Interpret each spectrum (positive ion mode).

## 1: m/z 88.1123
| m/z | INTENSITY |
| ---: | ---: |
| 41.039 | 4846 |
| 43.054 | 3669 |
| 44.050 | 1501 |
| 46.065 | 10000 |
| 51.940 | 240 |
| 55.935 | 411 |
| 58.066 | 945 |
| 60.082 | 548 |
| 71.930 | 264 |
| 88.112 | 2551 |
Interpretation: Ion C5H14N+, likely [M+H]+ of C5H13N; structure open. Likely class: Organonitrogen compounds.
Possible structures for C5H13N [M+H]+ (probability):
  0.16 N-ethylpropan-1-amine, CCCNCC
  0.08 N,N-dimethylpropan-1-amine, CCCN(C)C
  0.04 N-ethylpropan-2-amine, CCNC(C)C
  0.03 methanidyl-methyl-propan-2-ylazanium, [CH2-][NH+](C)C(C)C
  0.69 something else
Peak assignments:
  41.039 C3H5+ (C2H9N lost)
  43.054 C3H7+ (C2H7N lost)
  44.050 C2H6N+ (C3H8 lost)
  46.065 C2H8N+ (C3H6 lost)
  58.066 C3H8N+ (C2H6 lost)
  60.082 C3H10N+ (C2H4 lost)
  88.112 C5H14N+ precursor

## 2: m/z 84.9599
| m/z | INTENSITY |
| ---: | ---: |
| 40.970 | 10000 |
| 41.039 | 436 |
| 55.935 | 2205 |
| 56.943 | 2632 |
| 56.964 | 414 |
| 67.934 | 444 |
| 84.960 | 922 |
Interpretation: Reads as inorganic or metal-containing ion.

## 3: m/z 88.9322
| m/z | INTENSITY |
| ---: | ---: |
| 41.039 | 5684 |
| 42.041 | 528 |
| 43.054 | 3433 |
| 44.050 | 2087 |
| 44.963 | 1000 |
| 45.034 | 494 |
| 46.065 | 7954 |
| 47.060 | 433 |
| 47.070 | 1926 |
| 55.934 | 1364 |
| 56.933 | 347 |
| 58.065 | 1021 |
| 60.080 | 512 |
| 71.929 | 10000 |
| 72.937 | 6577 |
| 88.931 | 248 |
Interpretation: Likely iron adduct ion: FeHO2+.

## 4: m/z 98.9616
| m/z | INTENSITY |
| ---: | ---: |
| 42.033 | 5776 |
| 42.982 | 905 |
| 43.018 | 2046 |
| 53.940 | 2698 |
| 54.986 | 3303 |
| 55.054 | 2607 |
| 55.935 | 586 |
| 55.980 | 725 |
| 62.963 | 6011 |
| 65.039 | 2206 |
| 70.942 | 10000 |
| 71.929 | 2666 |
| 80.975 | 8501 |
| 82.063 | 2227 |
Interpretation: Reads as inorganic or metal-containing ion.

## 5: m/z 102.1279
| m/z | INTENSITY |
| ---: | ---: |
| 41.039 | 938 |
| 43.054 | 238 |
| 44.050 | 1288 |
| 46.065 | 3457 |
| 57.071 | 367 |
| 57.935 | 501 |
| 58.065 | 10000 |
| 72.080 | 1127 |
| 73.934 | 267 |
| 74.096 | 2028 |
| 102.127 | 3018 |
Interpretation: Likely Triethylamine, CCN(CC)CC (C6H15N, [M+H]+). Likely class: Organonitrogen compounds.
Possible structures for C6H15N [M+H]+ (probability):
  0.80 Triethylamine, CCN(CC)CC
  0.20 something else
Peak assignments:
  41.039 C3H5+ (C3H11N lost)
  44.050 C2H6N+ (C4H10 lost)
  46.065 C2H8N+ (C4H8 lost)
  58.065 C3H8N+ (C3H8 lost)
  72.080 C4H10N+ (C2H6 lost)
  74.096 C4H12N+ (C2H4 lost)
  102.127 C6H16N+ precursor

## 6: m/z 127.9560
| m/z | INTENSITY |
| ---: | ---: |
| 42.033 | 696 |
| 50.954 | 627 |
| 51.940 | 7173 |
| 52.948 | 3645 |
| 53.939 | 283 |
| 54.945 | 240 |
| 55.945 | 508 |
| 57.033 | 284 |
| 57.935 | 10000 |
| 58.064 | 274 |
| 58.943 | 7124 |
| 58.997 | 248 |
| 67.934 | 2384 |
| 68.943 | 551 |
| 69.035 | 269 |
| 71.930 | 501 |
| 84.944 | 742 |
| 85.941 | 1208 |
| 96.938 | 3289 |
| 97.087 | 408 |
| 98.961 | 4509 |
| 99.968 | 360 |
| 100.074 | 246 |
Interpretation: Reads as inorganic or metal-containing ion.

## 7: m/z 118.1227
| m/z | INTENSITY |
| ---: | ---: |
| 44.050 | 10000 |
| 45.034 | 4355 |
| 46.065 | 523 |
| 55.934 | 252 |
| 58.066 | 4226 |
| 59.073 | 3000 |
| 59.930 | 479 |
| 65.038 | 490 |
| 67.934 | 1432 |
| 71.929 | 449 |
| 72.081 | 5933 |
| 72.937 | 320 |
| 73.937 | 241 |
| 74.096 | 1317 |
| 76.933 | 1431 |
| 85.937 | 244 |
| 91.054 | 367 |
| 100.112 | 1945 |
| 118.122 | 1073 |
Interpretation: Likely N,N-Diethylethanolamine, CCN(CC)CCO (C6H15NO, [M+H]+). Likely class: Organonitrogen compounds.
Possible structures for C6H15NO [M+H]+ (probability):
  0.78 N,N-Diethylethanolamine, CCN(CC)CCO
  0.22 something else
Peak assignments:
  44.050 C2H6N+ (C4H10O lost)
  45.034 C2H5O+ (C4H11N lost)
  46.065 C2H8N+ (C4H8O lost)
  58.066 C3H8N+ (C3H8O lost)
  72.081 C4H10N+ (C2H6O lost)
  74.096 C4H12N+ (C2H4O lost)
  100.112 C6H14N+ (H2O lost)
  118.122 C6H16NO+ precursor

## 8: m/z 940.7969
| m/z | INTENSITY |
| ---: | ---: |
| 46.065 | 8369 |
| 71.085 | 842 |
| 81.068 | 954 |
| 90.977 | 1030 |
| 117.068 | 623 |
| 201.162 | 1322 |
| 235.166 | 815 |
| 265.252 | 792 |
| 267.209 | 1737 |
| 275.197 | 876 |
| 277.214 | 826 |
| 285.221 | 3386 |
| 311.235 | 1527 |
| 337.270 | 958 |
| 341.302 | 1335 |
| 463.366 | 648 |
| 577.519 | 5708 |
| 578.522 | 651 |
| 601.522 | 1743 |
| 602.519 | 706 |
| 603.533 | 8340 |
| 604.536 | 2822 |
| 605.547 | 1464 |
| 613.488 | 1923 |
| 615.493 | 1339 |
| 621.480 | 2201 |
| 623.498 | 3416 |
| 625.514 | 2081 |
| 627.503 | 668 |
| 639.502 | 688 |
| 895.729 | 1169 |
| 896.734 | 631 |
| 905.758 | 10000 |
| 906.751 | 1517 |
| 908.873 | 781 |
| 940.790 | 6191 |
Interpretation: Ion formula probably C59H106NO7+.
Peak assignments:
  71.085 C5H11+
  265.252 C18H33O+
  285.221 C20H29O+
  577.519 C37H69O4+
  603.533 C39H71O4+
  896.734 C56H98NO7+ (C3H8 lost)
  905.758 C59H101O6+ (H2O + NH3 lost)
  906.751 C58H100NO6+ (CH6O lost)
  940.790 C59H106NO7+ precursor

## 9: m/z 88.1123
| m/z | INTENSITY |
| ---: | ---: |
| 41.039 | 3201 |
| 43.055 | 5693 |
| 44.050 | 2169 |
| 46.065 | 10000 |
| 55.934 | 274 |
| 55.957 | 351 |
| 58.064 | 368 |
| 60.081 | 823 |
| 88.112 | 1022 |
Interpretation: Ion C5H14N+, likely [M+H]+ of C5H13N; structure open. Likely class: Organonitrogen compounds.
Possible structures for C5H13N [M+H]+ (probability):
  0.16 N-ethylpropan-1-amine, CCCNCC
  0.08 N,N-dimethylpropan-1-amine, CCCN(C)C
  0.04 N-ethylpropan-2-amine, CCNC(C)C
  0.03 methanidyl-methyl-propan-2-ylazanium, [CH2-][NH+](C)C(C)C
  0.69 something else
Peak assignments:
  41.039 C3H5+ (C2H9N lost)
  43.055 C3H7+ (C2H7N lost)
  44.050 C2H6N+ (C3H8 lost)
  46.065 C2H8N+ (C3H6 lost)
  60.081 C3H10N+ (C2H4 lost)
  88.112 C5H14N+ precursor

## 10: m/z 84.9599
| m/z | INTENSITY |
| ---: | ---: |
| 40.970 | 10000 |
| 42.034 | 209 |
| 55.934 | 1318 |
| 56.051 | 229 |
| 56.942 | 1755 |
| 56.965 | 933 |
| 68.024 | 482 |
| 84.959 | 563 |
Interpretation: Reads as inorganic or metal-containing ion.

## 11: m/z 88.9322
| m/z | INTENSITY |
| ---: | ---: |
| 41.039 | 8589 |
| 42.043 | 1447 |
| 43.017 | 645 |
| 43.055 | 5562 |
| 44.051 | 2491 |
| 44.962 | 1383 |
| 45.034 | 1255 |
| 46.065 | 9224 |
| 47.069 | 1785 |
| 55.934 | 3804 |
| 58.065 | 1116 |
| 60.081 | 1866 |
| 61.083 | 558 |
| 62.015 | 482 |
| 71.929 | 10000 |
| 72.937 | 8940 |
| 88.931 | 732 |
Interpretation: Likely iron adduct ion: FeHO2+.

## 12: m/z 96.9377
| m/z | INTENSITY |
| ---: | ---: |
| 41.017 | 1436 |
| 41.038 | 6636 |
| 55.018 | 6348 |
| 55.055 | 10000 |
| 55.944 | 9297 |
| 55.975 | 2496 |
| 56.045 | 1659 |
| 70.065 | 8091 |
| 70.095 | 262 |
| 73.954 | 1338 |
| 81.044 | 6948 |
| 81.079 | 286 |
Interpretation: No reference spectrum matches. No confident formula.

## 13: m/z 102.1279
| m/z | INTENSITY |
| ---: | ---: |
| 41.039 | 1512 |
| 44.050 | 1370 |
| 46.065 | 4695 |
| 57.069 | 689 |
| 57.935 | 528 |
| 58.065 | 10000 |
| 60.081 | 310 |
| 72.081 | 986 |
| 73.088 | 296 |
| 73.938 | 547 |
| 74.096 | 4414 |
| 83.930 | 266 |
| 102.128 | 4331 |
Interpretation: Likely Triethylamine, CCN(CC)CC (C6H15N, [M+H]+). Likely class: Organonitrogen compounds.
Possible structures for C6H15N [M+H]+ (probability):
  0.80 Triethylamine, CCN(CC)CC
  0.20 something else
Peak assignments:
  41.039 C3H5+ (C3H11N lost)
  44.050 C2H6N+ (C4H10 lost)
  46.065 C2H8N+ (C4H8 lost)
  57.069 C4H9+ (C2H7N lost)
  58.065 C3H8N+ (C3H8 lost)
  72.081 C4H10N+ (C2H6 lost)
  74.096 C4H12N+ (C2H4 lost)
  102.128 C6H16N+ precursor

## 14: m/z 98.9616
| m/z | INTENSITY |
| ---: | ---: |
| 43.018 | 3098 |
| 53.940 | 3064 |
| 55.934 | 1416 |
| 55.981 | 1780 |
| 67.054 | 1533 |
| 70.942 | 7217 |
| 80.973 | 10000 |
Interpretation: Reads as inorganic or metal-containing ion.

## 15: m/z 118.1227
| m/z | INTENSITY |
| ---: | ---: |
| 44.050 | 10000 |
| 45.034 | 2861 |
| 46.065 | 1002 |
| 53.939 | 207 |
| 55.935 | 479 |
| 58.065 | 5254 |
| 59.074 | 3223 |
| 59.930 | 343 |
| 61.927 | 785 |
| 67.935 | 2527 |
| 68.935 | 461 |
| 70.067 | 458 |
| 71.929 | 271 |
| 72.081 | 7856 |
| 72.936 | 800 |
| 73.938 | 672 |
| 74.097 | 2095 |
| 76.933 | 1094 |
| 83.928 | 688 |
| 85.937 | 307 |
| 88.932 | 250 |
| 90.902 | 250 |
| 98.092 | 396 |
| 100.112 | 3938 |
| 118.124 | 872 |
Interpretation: Likely N,N-Diethylethanolamine, CCN(CC)CCO (C6H15NO, [M+H]+). Likely class: Organonitrogen compounds.
Possible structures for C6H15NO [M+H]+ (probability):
  0.77 N,N-Diethylethanolamine, CCN(CC)CCO
  0.23 something else
Peak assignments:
  44.050 C2H6N+ (C4H10O lost)
  45.034 C2H5O+ (C4H11N lost)
  46.065 C2H8N+ (C4H8O lost)
  58.065 C3H8N+ (C3H8O lost)
  72.081 C4H10N+ (C2H6O lost)
  74.097 C4H12N+ (C2H4O lost)
  100.112 C6H14N+ (H2O lost)
  118.124 C6H16NO+ precursor

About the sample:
Sample origin: Homo sapiens
Instrument: 6545 Q-TOF LC/MS
Run details: dose: 15 uL injection
Dataset: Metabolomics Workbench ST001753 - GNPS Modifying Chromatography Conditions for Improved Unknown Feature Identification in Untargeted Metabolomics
